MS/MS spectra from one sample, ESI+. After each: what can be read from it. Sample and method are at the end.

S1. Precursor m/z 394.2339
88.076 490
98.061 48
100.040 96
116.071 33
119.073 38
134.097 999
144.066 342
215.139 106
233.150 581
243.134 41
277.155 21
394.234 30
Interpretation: Best ion formula, uncertain: C20H32N3O5+. (p = 0.51). RT 3.0 min.
Peaks:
  88.076 C4H10NO+
  98.061 C5H8NO+
  100.040 C4H6NO2+
  134.097 C9H12N+
  144.066 C6H10NO3+
  215.139 C10H19N2O3+
  233.150 C10H21N2O4+
  243.134 C11H19N2O4+
  394.234 C20H32N3O5+ (precursor)

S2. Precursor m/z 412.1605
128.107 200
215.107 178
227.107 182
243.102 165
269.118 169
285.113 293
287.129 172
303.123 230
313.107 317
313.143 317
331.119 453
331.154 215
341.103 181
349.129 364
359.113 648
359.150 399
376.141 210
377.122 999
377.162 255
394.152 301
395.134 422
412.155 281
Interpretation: Ion formula C19H26NO9+; adduct and structure open. (p = 0.99). RT 3.1 min.
Peaks:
  215.107 C14H15O2+
  227.107 C15H15O2+
  243.102 C15H15O3+
  269.118 C17H17O3+
  285.113 C17H17O4+
  287.129 C17H19O4+
  303.123 C17H19O5+
  313.107 C18H17O5+
  331.119 C18H19O6+
  341.103 C19H17O6+
  349.129 C18H21O7+
  359.113 C19H19O7+
  376.141 C19H22NO7+
  394.152 C19H24NO8+
  395.134 C19H23O9+

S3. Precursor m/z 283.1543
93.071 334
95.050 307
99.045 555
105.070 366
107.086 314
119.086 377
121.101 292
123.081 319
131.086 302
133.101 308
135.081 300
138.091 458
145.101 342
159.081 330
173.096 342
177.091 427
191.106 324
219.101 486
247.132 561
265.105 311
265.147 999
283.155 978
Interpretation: Ion formula C15H23O5+; adduct and structure open. (p = 1.00). RT 3.1 min.
Possible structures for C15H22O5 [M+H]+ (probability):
  0.25 artemisinin, CC1CCC2C(C)C(=O)OC3OC4(C)CCC1C32OO4
  0.10 CC1CCC2C(C)C(=O)OC23C2OOC(C)(CCC13)O2
  0.65 none of these
Peaks:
  93.071 C7H9+
  95.050 C6H7O+
  99.045 C5H7O2+
  105.070 C8H9+
  107.086 C8H11+
  119.086 C9H11+
  121.101 C9H13+
  123.081 C8H11O+
  131.086 C10H11+
  133.101 C10H13+
  135.081 C9H11O+
  145.101 C11H13+
  173.096 C12H13O+
  177.091 C11H13O2+
  283.155 C15H23O5+ (precursor)

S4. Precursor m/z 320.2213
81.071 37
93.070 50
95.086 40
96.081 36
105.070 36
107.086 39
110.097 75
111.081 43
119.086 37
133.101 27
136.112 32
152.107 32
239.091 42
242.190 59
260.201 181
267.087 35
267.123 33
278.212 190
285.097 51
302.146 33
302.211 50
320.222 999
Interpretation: Likely formula C19H29NO3 ([M+H]+, ion C19H30NO3+). (p = 0.84). RT 3.1 min.
Peaks:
  81.071 C6H9+
  93.070 C7H9+
  95.086 C7H11+
  96.081 C6H10N+
  105.070 C8H9+
  107.086 C8H11+
  110.097 C7H12N+
  111.081 C7H11O+
  119.086 C9H11+
  133.101 C10H13+
  136.112 C9H14N+
  242.190 C17H24N+
  260.201 C17H26NO+
  278.212 C17H28NO2+
  320.222 C19H30NO3+ (precursor)

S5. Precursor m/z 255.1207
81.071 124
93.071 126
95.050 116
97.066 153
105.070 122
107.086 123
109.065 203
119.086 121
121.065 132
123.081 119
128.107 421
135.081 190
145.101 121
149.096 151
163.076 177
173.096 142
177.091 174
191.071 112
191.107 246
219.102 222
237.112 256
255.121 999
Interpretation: Best ion formula, uncertain: C11H20NaO5+. This spectrum alone may not be enough to confirm it. (p = 0.65). RT 3.1 min.
Peaks:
  81.071 C6H9+
  93.071 C7H9+
  95.050 C6H7O+
  97.066 C6H9O+
  105.070 C8H9+
  107.086 C8H11+
  109.065 C7H9O+
  119.086 C9H11+
  121.065 C8H9O+
  123.081 C8H11O+
  135.081 C9H11O+
  149.096 C10H13O+
  163.076 C10H11O2+
  177.091 C11H13O2+
  237.112 C11H18NaO4+
  255.121 C11H20NaO5+ (precursor)

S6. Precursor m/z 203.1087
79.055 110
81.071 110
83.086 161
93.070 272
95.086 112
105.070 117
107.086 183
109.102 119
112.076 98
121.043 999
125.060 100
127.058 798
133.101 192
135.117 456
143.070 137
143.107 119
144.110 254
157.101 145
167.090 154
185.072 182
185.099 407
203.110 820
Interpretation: Losses from the precursor: H2O to 185.099. By mass alone: 157.101 C12H13+, 133.101 C10H13+, 125.060 C7H9O2+, 109.102 C8H13+, 107.086 C8H11+, 105.070 C8H9+, 95.086 C7H11+, 93.070 C7H9+, 83.086 C6H11+, 81.071 C6H9+, 79.055 C6H7+. RT 3.1 min.

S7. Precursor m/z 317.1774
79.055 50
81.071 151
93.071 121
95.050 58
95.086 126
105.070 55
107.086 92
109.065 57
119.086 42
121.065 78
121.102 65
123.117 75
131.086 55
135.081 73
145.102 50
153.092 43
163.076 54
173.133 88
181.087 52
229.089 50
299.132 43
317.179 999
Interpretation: Candidate ion formulas, none certain: C16H29O4S+ (score 0.09, explains 92%). By mass alone: 173.133 C13H17+, 145.102 C11H13+, 131.086 C10H11+, 123.117 C9H15+, 121.102 C9H13+, 119.086 C9H11+, 109.065 C7H9O+, 107.086 C8H11+, 105.070 C8H9+, 95.086 C7H11+, 95.050 C6H7O+, 93.071 C7H9+, 81.071 C6H9+, 79.055 C6H7+. RT 3.2 min.

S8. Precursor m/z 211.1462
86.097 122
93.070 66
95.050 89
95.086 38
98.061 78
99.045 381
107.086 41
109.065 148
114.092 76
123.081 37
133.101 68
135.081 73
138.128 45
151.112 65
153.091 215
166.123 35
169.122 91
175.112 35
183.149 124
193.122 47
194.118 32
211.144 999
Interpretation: By mass alone: 138.128 C9H16N+, 133.101 C10H13+, 123.081 C8H11O+, 114.092 C6H12NO+, 109.065 C7H9O+, 107.086 C8H11+, 99.045 C5H7O2+, 98.061 C5H8NO+, 95.086 C7H11+, 95.050 C6H7O+, 93.070 C7H9+, 86.097 C5H12N+. Commonly read as 86.097 (leucine or isoleucine immonium), though other structures fit. RT 3.2 min.

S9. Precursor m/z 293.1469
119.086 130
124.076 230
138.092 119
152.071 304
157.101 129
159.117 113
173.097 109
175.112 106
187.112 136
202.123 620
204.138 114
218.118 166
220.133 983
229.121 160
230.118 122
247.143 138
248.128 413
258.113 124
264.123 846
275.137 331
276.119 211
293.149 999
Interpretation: Best ion formula, uncertain: C13H22N2NaO4+. A better scan would help confirm this. (p = 0.71). RT 3.2 min.
Peaks:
  119.086 C9H11+
  124.076 C7H10NO+
  138.092 C8H12NO+
  152.071 C8H10NO2+
  157.101 C12H13+
  159.117 C12H15+
  173.097 C12H13O+
  175.112 C12H15O+
  202.123 C13H16NO+
  218.118 C13H16NO2+
  220.133 C13H18NO2+
  247.143 C12H20N2NaO2+
  275.137 C13H20N2NaO3+
  293.149 C13H22N2NaO4+ (precursor)

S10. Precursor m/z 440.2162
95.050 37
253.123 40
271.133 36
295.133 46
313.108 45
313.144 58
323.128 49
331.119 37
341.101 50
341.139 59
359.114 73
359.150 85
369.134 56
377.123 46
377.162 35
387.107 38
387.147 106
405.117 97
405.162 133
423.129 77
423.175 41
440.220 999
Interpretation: By mass alone: 95.050 C6H7O+. RT 3.2 min.

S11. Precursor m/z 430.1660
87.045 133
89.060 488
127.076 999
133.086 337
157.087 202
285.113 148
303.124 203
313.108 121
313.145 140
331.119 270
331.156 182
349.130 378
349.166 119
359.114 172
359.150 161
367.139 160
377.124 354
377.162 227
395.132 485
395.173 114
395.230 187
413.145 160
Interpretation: Candidate ion formulas, none certain: C21H29NNaO5S+ (score 0.12, explains 82%). By mass alone: 157.087 C8H13O3+, 133.086 C6H13O3+, 127.076 C7H11O2+, 89.060 C4H9O2+, 87.045 C4H7O2+. Commonly read as 133.086 (polyethylene glycol unit), 89.060 (polyethylene glycol unit), though other structures fit. RT 3.3 min.

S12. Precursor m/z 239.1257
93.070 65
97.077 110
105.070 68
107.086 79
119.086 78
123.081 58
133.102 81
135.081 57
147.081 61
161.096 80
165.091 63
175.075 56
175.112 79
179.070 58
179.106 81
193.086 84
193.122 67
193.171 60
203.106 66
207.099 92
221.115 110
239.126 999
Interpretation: Best ion formula, uncertain: C11H20NaO4+. This spectrum alone may not be enough to confirm it. (p = 0.72). RT 3.3 min.
Peaks:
  93.070 C7H9+
  105.070 C8H9+
  107.086 C8H11+
  119.086 C9H11+
  123.081 C8H11O+
  133.102 C10H13+
  135.081 C9H11O+
  147.081 C10H11O+
  161.096 C11H13O+
  165.091 C10H13O2+
  179.106 C11H15O2+
  221.115 C11H18NaO3+
  239.126 C11H20NaO4+ (precursor)

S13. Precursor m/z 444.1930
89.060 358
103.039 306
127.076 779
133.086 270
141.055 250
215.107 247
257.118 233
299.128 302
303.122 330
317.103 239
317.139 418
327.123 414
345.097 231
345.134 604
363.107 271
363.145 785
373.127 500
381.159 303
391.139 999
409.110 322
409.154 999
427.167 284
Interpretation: Losses from the precursor: NH3 to 427.167. By mass alone: 133.086 C6H13O3+, 127.076 C7H11O2+, 103.039 C4H7O3+, 89.060 C4H9O2+. Commonly read as 133.086 (polyethylene glycol unit), 89.060 (polyethylene glycol unit), though other structures fit. RT 3.3 min.

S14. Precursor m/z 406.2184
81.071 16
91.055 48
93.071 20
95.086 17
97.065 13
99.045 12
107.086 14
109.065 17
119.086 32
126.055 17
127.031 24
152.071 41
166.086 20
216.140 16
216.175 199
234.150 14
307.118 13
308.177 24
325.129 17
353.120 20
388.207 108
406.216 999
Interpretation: By mass alone: 119.086 C9H11+, 109.065 C7H9O+, 107.086 C8H11+, 99.045 C5H7O2+, 97.065 C6H9O+, 95.086 C7H11+, 93.071 C7H9+, 91.055 C7H7+, 81.071 C6H9+. Commonly read as 91.055 (benzyl or tropylium), though other structures fit. RT 3.4 min.

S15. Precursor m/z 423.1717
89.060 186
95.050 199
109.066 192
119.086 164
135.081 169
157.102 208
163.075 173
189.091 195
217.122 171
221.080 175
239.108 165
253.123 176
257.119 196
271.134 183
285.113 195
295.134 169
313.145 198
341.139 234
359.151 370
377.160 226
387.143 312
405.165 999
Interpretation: By mass alone: 157.102 C12H13+, 135.081 C9H11O+, 119.086 C9H11+, 109.066 C7H9O+, 95.050 C6H7O+, 89.060 C4H9O2+. Commonly read as 89.060 (polyethylene glycol unit), though other structures fit. RT 3.4 min.

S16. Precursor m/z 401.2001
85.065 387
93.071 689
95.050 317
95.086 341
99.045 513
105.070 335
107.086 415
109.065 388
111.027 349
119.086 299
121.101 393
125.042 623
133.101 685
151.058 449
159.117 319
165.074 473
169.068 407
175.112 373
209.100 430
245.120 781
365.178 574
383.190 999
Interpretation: Losses from the precursor: H2O to 383.190. By mass alone: 159.117 C12H15+, 133.101 C10H13+, 121.101 C9H13+, 119.086 C9H11+, 109.065 C7H9O+, 107.086 C8H11+, 105.070 C8H9+, 99.045 C5H7O2+, 95.086 C7H11+, 95.050 C6H7O+, 93.071 C7H9+, 85.065 C5H9O+. RT 3.4 min.

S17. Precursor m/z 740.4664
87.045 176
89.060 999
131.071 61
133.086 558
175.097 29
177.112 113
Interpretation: [M+NH4]+ of C32H66O17, probably HO-PEG16-OH, OCCOCCOCCOCCOCCOCCOCCOCCOCCOCCOCCOCCOCCOCCOCCOCCO. Likely class: Organooxygen compounds. (p = 0.84). RT 3.4 min.
Possible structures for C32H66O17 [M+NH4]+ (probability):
  0.84 HO-PEG16-OH, OCCOCCOCCOCCOCCOCCOCCOCCOCCOCCOCCOCCOCCOCCOCCOCCO
  0.16 none of these
Peaks:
  87.045 C4H7O2+
  89.060 C4H9O2+ (*CCOCCO)
  131.071 C6H11O3+
  133.086 C6H13O3+ (*CCOCCOCCO)
  177.112 C8H17O4+ (*CCOCCOCCOCCO)

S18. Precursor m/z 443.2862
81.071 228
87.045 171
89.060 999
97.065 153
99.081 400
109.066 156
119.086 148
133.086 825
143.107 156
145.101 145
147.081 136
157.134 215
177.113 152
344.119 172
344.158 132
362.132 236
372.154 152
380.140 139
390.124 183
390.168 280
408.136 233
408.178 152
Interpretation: Best ion formula, uncertain: C20H43O10+. Another ion of the same compound would help confirm this. (p = 0.57). RT 3.4 min.
Peaks:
  81.071 C6H9+
  87.045 C4H7O2+
  89.060 C4H9O2+
  97.065 C6H9O+
  99.081 C6H11O+
  109.066 C7H9O+
  119.086 C9H11+
  133.086 C6H13O3+
  143.107 C8H15O2+
  145.101 C11H13+
  147.081 C10H11O+
  177.113 C8H17O4+

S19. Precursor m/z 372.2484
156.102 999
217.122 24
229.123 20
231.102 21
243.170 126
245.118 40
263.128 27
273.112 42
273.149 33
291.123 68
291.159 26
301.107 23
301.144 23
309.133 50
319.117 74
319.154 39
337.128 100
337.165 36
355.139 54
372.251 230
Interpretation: Best ion formula, uncertain: C18H34N3O5+. (p = 0.60). RT 3.4 min.
Peaks:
  156.102 C8H14NO2+
  243.170 C12H23N2O3+
  372.251 C18H34N3O5+ (precursor)

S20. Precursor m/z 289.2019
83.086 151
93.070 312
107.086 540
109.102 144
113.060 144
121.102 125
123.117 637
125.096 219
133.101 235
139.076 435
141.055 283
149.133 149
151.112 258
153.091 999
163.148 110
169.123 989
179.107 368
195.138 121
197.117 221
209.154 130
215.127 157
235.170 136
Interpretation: Likely formula C15H28O5 ([M+H]+, ion C15H29O5+). (p = 0.90). RT 3.5 min.
Peaks:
  83.086 C6H11+
  93.070 C7H9+
  107.086 C8H11+
  109.102 C8H13+
  113.060 C6H9O2+
  121.102 C9H13+
  123.117 C9H15+
  125.096 C8H13O+
  133.101 C10H13+
  139.076 C8H11O2+
  141.055 C7H9O3+
  149.133 C11H17+
  151.112 C10H15O+
  153.091 C9H13O2+
  163.148 C12H19+
  169.123 C10H17O2+
  195.138 C12H19O2+
  209.154 C13H21O2+
  235.170 C15H23O2+

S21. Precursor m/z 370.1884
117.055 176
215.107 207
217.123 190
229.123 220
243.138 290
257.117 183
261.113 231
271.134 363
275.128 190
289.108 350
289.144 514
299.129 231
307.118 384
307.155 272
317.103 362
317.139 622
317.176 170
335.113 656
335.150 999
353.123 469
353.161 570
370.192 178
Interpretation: Reads as calcium adduct ion (CaC17H32NO5+). (p = 0.68). RT 3.5 min.

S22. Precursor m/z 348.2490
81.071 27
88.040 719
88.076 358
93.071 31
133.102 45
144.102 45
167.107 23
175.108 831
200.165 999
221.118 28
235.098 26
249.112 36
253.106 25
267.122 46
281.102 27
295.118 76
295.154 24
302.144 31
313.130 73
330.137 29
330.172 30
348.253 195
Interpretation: Candidate ion formulas, none certain: C16H34N3O5+ (score 0.29, explains 64%). By mass alone: 88.076 C4H10NO+, 88.040 C3H6NO2+. RT 3.5 min.

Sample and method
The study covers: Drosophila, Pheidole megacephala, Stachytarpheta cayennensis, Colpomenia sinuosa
Mass spectrometer: Q Exactive
This injection: latitude and longitude as deposited: 21.64 N, 158.07 W; extract: methanol (100%); material: seawater dissolved organic matter; method: C18 reverse phase, positive mode, Q Exactive
Dataset: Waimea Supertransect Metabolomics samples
